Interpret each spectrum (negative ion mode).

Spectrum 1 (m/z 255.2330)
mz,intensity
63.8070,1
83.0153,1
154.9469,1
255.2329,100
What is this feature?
Best ion formula, uncertain: C16H31O2-. A better scan would help confirm this. Retention time: 8.5 min. Energy setting: 40.

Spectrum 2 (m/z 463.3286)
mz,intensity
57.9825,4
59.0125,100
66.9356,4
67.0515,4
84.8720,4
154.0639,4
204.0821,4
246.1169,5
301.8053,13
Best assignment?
Best ion formula, uncertain: C24H47O8-. A better scan would help confirm this. Retention time: 8.6 min. Energy setting: 40.

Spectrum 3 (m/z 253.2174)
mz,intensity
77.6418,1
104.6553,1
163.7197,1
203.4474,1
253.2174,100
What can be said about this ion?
Best ion formula, uncertain: C16H29O2-. A better scan would help confirm this. Retention time: 8.6 min. Energy setting: 40.

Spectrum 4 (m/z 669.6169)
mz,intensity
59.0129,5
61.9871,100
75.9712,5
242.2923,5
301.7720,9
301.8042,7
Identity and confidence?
Likely inorganic or metal-containing ion. Retention time: 8.6 min. Energy setting: 40.

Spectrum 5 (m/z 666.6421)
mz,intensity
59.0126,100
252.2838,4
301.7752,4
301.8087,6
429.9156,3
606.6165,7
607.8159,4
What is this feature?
Best ion formula, uncertain: C42H84NO4-. Retention time: 8.6 min. Energy setting: 40.

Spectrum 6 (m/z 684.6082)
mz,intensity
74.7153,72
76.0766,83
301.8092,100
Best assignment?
Ion formula C42H83ClNO3-; adduct and structure open. This ion alone may not settle the call. Much of the strong signal is not assigned to this ion. Retention time: 8.6 min. Energy setting: 40.

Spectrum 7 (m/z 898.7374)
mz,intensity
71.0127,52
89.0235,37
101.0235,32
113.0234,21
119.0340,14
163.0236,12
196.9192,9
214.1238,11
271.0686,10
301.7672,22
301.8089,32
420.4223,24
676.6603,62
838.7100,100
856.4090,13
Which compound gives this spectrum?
Likely formula C50H97NO8 ([M+CH3COO]-, ion C52H100NO10-). Retention time: 8.6 min. Energy setting: 40.

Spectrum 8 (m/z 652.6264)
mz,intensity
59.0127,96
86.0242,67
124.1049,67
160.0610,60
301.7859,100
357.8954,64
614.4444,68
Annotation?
Best ion formula, uncertain: C41H82NO4-. A better scan would help confirm this. Much of the strong signal is not assigned to this ion. Retention time: 8.6 min. Energy setting: 40.

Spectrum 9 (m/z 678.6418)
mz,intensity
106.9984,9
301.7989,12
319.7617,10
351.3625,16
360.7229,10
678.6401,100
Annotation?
Best ion formula, uncertain: C43H84NO4-. Retention time: 8.6 min. Energy setting: 40.

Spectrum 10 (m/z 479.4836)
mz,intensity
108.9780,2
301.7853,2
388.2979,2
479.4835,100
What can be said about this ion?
Best ion formula, uncertain: C32H63O2-. Retention time: 8.7 min. Energy setting: 40.

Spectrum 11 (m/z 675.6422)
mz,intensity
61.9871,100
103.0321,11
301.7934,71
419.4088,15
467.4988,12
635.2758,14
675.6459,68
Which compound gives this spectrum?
Likely inorganic or metal-containing ion. A better scan would help confirm this. Retention time: 8.7 min. Energy setting: 40.

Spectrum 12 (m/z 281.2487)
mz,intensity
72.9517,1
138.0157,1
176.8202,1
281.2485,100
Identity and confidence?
Best ion formula, uncertain: C18H33O2-. A better scan would help confirm this. Retention time: 8.7 min. Energy setting: 40.

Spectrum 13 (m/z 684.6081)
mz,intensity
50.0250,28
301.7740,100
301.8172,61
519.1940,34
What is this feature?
Likely inorganic or metal-containing ion. Retention time: 8.7 min. Energy setting: 40.

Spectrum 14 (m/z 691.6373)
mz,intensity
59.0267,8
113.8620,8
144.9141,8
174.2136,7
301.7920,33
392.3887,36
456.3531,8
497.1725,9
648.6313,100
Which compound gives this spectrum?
Likely inorganic or metal-containing ion. Retention time: 8.7 min. Energy setting: 40.

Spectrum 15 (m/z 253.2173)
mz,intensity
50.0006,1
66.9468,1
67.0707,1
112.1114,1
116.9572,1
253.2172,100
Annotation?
Best ion formula, uncertain: C16H29O2-. A better scan would help confirm this. Retention time: 8.7 min. Energy setting: 40.

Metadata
Source: Homo sapiens
Mass spectrometer: Thermo Q Exactive HF hybrid Orbitrap
Time: 4 days
Strain: A549
Treatment: mock infection (DMEM only)
Material: A549 cells
Study: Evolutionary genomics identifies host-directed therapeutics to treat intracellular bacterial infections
